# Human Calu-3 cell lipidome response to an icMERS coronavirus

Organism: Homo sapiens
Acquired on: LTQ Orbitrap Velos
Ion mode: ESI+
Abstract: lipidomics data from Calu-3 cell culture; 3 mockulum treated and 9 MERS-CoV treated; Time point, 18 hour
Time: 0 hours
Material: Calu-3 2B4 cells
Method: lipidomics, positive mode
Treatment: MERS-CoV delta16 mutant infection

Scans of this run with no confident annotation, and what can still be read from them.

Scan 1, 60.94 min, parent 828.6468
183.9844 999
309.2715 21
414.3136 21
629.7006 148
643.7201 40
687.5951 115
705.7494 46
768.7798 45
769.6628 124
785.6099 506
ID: Ion formula probably C47H91NO8P+. A better scan would help confirm this. Much of the strong signal is not assigned to this ion.

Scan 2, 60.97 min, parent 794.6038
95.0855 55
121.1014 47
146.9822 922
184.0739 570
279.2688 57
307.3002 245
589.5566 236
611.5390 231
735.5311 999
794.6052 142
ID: Tentatively the lipid PC O-36:2 (C44H86NO7P, [M+Na]+).

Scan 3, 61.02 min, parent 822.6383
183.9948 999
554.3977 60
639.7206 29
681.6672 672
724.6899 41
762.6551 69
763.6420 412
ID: Ion formula probably C48H89NO7P+. A better scan would help confirm this.
